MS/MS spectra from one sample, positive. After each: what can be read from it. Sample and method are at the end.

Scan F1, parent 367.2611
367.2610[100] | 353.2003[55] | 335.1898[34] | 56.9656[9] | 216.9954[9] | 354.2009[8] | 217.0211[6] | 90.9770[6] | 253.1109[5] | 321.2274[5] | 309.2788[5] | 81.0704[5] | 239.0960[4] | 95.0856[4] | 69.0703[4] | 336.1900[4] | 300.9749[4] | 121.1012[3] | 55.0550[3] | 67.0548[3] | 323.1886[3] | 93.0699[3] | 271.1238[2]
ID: Fragments with one fitting formula: 121.1012 C9H13+, 95.0856 C7H11+, 81.0704 C6H9+, 69.0703 C5H9+, 55.0550 C4H7+. Eluted at 8.3 min. Collision energy 40.

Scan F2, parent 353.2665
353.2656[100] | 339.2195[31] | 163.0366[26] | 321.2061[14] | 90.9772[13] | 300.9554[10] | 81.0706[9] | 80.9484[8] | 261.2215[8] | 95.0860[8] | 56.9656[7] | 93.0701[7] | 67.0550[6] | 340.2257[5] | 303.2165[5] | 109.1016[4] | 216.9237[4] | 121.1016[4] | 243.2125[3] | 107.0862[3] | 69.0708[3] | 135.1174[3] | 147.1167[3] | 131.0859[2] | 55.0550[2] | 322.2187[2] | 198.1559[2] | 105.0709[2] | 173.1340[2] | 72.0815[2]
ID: Best ion formula, uncertain: C19H38NaO4+. This scan alone may not settle the call. The spectrum may be mixed. Eluted at 8.3 min. Collision energy 40.

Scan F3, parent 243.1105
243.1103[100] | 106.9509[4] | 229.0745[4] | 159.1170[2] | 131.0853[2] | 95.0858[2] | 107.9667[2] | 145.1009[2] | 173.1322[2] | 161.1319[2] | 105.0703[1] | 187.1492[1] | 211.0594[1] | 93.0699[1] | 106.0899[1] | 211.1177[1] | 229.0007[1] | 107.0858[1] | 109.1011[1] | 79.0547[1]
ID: The ion is C12H16N2NaO2+. This ion alone may not settle the call. Eluted at 8.3 min. Collision energy 40.

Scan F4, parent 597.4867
81.0705[100] "C6H9+" | 67.0549[98] "C5H7+" | 95.0860[67] "C7H11+" | 93.0704[54] "C7H9+" | 79.0547[54] "C6H7+" | 91.0543[35] "C7H7+" | 109.1009[27] "C8H13+" | 55.0547[26] "C4H7+" | 203.0532[24] | 107.0858[24] "C8H11+" | 135.1165[20] "C10H15+" | 69.0705[20] "C5H9+" | 105.0695[19] "C8H9+" | 119.0849[18] "C9H11+"
ID: Best ion formula, uncertain: C39H65O4+. The spectrum may be mixed. Eluted at 8.3 min. Collision energy 40.

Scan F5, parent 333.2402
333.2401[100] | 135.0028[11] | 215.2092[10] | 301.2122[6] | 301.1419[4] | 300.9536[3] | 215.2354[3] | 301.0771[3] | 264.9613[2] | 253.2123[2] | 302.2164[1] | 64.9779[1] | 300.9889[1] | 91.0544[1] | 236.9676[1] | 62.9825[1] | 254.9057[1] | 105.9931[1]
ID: The ion is C19H34NaO3+. This ion alone may not settle the call. Eluted at 8.3 min. Collision energy 40.

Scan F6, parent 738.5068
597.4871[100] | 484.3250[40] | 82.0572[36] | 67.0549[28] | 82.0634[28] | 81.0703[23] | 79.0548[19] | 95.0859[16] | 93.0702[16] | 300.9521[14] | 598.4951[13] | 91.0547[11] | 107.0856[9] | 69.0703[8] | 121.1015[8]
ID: The ion is C41H73NO8P+. The spectrum may be mixed. Eluted at 8.3 min. Collision energy 40.

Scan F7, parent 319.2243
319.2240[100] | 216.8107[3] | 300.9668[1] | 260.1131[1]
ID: The ion is C18H32NaO3+. This ion alone may not settle the call. Eluted at 8.3 min. Collision energy 40.

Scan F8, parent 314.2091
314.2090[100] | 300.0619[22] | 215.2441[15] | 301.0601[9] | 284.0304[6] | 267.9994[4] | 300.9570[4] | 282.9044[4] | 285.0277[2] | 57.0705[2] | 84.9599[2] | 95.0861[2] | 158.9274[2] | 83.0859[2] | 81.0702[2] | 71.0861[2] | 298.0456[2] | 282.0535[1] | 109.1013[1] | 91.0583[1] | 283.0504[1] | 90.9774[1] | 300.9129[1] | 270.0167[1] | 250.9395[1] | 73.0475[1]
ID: Fragments with one fitting formula: 109.1013 C8H13+, 95.0861 C7H11+, 83.0859 C6H11+, 81.0702 C6H9+, 71.0861 C5H11+, 57.0705 C4H9+. Eluted at 8.3 min. Collision energy 40.

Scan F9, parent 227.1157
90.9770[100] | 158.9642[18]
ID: The ion is C12H16N2NaO+. This ion alone may not settle the call. Some main peaks are unassigned, so the spectrum may be mixed. The spectrum may be mixed. Eluted at 8.3 min. Collision energy 40.

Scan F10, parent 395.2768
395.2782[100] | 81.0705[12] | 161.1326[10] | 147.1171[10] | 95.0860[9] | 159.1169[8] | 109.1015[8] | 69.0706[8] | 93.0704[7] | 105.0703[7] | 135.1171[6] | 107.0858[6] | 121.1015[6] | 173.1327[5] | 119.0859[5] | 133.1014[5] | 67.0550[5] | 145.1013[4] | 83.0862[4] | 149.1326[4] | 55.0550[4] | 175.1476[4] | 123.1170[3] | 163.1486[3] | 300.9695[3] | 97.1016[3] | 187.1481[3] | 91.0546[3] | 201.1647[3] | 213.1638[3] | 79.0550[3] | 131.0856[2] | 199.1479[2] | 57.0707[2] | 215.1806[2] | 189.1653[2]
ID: Fragments with one fitting formula: 173.1327 C13H17+, 163.1486 C12H19+, 161.1326 C12H17+, 159.1169 C12H15+, 149.1326 C11H17+, 147.1171 C11H15+, 145.1013 C11H13+, 135.1171 C10H15+, 133.1014 C10H13+, 131.0856 C10H11+, 123.1170 C9H15+, 121.1015 C9H13+, 119.0859 C9H11+, 109.1015 C8H13+, 107.0858 C8H11+, 105.0703 C8H9+, 97.1016 C7H13+, 95.0860 C7H11+, 93.0704 C7H9+, 91.0546 C7H7+, 83.0862 C6H11+, 81.0705 C6H9+, 79.0550 C6H7+, 69.0706 C5H9+, 67.0550 C5H7+, 57.0707 C4H9+, 55.0550 C4H7+. Ranked ion formulas (unconfirmed): C21H40NaO5+, score 0.14. The spectrum may be mixed. Eluted at 8.3 min. Collision energy 40.

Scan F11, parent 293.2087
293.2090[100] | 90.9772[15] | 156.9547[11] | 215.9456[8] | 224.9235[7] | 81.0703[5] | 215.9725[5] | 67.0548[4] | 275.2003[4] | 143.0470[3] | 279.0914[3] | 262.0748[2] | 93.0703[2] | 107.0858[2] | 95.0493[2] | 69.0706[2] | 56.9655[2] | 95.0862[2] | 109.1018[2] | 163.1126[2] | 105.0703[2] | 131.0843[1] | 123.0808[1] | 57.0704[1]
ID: Fragments with one fitting formula: 109.1018 C8H13+, 95.0862 C7H11+, 93.0703 C7H9+, 81.0703 C6H9+, 69.0706 C5H9+, 67.0548 C5H7+, 57.0704 C4H9+. Eluted at 8.3 min. Collision energy 40.

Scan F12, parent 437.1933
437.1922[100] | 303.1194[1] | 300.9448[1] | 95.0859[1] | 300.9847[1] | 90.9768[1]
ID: Best ion formula, uncertain: C24H30NaO6+. Eluted at 8.3 min. Collision energy 40.

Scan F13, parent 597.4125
597.4108[100] "C35H58NaO6+ (precursor)" | 67.0549[4] "C5H7+" | 81.0705[3] "C6H9+" | 95.0861[3] "C7H11+" | 93.0704[2] "C7H9+" | 79.0549[2] "C6H7+" | 216.1598[2] | 91.0543[2] "C7H7+" | 216.1327[1] | 121.1006[1] "C9H13+" | 55.0548[1] "C4H7+" | 105.0700[1] "C8H9+" | 109.1012[1] "C8H13+" | 107.0858[1] "C8H11+" | 69.0703[1] "C5H9+" | 203.0524[1] "C6H12NaO6+" | 300.9450[1] | 133.1007[1] "C10H13+"
ID: [M+Na]+ of C35H58O6; a weak lead is Stigmasterol glucoside, CCC(C=CC(C)C1CCC2C3CC=C4CC(OC5OC(CO)C(O)C(O)C5O)CCC4(C)C3CCC12C)C(C)C or something close to it. This scan alone may not settle the call. Estimated probability 0.55. Eluted at 8.3 min. Collision energy 40.
Candidates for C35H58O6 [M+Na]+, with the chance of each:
  Stigmasterol glucoside, CCC(C=CC(C)C1CCC2C3CC=C4CC(OC5OC(CO)C(O)C(O)C5O)CCC4(C)C3CCC12C)C(C)C 0.32
  something else 0.68

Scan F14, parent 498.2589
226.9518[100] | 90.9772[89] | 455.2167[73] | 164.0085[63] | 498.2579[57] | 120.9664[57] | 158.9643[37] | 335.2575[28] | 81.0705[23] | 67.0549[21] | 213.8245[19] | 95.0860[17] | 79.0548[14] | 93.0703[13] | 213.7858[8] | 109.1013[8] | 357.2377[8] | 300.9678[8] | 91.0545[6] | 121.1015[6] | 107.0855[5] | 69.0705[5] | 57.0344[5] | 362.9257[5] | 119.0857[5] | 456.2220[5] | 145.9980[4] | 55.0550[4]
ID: The ion is C23H42NNaO7P+. The spectrum may be mixed. Eluted at 8.3 min. Collision energy 40.

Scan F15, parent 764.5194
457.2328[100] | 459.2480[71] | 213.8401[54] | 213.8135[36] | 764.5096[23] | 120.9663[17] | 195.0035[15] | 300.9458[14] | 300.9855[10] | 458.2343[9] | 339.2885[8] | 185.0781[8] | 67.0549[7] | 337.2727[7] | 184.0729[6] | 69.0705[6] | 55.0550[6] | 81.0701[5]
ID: Fragments with one fitting formula: 81.0701 C6H9+, 69.0705 C5H9+, 67.0549 C5H7+, 55.0550 C4H7+. Eluted at 8.3 min. Collision energy 40.

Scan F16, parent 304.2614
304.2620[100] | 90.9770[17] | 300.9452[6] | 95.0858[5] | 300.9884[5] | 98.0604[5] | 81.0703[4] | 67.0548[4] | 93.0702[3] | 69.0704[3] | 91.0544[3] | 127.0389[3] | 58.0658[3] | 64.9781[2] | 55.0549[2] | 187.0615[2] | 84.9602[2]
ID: Fragments with one fitting formula: 98.0604 C5H8NO+, 95.0858 C7H11+, 93.0702 C7H9+, 91.0544 C7H7+, 81.0703 C6H9+, 69.0704 C5H9+, 67.0548 C5H7+, 58.0658 C3H8N+, 55.0549 C4H7+. Eluted at 8.3 min. Collision energy 40.

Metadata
Organism: Triticum aestivum
Instrument: Thermo Q Exactive HF-X Orbitrap
Method: positive polarity, C18
Material: grain
Strain: Zhengmai 7698
Extract: 80% methanol
Sample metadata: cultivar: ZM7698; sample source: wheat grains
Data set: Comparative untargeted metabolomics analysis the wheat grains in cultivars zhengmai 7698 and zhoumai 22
